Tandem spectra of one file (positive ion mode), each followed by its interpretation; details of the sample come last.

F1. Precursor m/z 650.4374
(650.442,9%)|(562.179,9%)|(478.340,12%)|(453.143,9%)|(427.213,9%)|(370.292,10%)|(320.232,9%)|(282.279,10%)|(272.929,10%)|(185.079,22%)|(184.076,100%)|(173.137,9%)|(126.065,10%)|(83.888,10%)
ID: Probably PC 25:1;O, C33H64NO9P, as [M+H]+. RT 477 s.
Peak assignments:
282.279 C18H36NO+
184.076 C12H10NO+

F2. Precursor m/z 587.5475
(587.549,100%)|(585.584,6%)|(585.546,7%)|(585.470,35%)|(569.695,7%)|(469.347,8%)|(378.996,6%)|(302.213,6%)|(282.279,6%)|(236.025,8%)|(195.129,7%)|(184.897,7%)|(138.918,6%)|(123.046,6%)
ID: Tentative composition C36H72N2NaO2+. This ion alone may not settle the call. RT 650 s.

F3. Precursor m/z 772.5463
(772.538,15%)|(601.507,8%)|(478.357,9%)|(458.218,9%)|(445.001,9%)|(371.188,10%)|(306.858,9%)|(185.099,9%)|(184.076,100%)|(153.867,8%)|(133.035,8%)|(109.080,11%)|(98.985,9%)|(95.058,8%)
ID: Probably PC 34:3;O, C42H78NO9P, as [M+H]+. RT 459 s.
Peak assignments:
184.076 C12H10NO+

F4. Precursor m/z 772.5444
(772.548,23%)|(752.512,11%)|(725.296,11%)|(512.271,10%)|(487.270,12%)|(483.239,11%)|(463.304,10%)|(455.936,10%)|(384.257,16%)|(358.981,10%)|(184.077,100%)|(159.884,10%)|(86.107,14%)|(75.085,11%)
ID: A weak lead: PC 34:3;O, C42H78NO9P, [M+H]+. This scan alone may not settle the call. RT 477 s.
Peak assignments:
772.548 C42H79NO9P+ precursor
487.270 C24H42NO7P+•
463.304 C27H43O6+
184.077 C12H10NO+

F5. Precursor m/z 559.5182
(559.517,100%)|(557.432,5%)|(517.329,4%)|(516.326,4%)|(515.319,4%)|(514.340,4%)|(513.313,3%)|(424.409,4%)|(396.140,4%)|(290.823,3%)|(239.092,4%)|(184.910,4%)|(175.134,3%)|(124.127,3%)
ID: Tentative composition C34H68N2NaO2+. This ion alone may not settle the call. RT 648 s.

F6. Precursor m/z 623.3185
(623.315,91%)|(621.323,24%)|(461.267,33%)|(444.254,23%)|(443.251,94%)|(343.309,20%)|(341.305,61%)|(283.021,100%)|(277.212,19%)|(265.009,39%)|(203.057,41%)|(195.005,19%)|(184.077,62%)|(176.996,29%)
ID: Neutral losses: C6H10O5 to 461.267. No formula scored well. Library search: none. RT 438 s.

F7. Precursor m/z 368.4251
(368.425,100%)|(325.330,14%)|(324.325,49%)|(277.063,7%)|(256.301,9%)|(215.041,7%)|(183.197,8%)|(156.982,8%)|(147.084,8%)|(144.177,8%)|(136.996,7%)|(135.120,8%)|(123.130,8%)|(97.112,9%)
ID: Tentative composition C25H54N+. This scan alone may not settle the call. RT 499 s.

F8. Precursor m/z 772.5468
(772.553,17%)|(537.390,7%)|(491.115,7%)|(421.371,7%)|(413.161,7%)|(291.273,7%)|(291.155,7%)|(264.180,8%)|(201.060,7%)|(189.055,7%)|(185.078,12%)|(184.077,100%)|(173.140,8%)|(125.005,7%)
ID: Tentative composition C42H79NO9P+. RT 475 s.

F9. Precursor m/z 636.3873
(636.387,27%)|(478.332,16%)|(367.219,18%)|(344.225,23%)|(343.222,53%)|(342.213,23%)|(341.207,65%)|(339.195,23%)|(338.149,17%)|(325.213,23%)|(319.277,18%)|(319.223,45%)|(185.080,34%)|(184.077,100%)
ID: Tentative composition C31H59NO10P+. This scan alone may not settle the call. RT 420 s.

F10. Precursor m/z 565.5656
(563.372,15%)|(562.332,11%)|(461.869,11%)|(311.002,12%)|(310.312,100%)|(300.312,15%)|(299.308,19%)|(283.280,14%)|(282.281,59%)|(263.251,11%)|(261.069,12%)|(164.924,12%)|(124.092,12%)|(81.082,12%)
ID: Tentative composition C36H73N2O2+. RT 649 s.

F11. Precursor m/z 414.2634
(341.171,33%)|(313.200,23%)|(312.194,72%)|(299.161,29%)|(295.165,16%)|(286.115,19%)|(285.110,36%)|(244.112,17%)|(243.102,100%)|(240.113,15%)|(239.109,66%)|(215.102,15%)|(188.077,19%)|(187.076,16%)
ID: Tentative composition C25H36NO4+. RT 341 s.

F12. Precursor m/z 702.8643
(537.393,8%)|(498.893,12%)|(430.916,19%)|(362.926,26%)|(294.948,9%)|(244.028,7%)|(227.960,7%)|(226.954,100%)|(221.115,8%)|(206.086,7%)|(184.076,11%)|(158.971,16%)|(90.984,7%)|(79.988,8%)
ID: Probably not a sample metabolite as such: salt cluster ion, C10H6O16F6Na9+. This scan alone may not settle the call. RT 793 s.

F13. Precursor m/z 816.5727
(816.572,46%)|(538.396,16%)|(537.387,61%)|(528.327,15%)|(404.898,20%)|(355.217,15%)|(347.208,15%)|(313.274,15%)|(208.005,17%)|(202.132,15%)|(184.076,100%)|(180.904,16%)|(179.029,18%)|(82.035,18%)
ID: A weak lead: PC 36:3;O2, C44H82NO10P, [M+H]+. RT 500 s.

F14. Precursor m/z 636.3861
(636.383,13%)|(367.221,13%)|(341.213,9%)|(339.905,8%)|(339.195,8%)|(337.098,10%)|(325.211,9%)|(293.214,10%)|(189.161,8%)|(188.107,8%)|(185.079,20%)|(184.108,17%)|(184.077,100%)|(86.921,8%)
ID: Tentative composition C31H59NO10P+. This scan alone may not settle the call. RT 424 s.

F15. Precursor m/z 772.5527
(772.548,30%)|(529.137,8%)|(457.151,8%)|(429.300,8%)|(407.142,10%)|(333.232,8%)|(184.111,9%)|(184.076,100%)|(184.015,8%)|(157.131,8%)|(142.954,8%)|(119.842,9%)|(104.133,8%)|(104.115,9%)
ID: A weak lead: PC 34:3;O, C42H78NO9P, [M+H]+. This scan alone may not settle the call. RT 467 s.
Peak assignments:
772.548 C42H79NO9P+ precursor
184.111 C6H19NO3P+
184.076 C12H10NO+
184.015 C7H7NO3P+

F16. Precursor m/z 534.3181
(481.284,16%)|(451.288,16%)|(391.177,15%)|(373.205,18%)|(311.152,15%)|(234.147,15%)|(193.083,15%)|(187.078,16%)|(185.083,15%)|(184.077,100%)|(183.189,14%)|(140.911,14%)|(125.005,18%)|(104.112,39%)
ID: Tentative composition C26H49NO8P+. This scan alone may not settle the call. RT 344 s.

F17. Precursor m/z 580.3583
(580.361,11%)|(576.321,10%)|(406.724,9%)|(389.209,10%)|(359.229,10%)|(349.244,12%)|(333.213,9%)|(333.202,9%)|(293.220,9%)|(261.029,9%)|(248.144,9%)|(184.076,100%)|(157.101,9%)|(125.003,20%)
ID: Tentative composition C28H55NO9P+. This scan alone may not settle the call. RT 427 s.
Peak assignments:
580.361 C28H55NO9P+ precursor
389.209 C19H34O6P+
248.144 C18H18N+
184.076 C12H10NO+
157.101 C12H13+

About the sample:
Species: Mus musculus
Acquired on: maXis
Sample: method: extraction ethanol-water (9:1); C18 positive ESI; extract: ethanol-water (9:1); sex: female; health: healthy; genotype: germ free
Title: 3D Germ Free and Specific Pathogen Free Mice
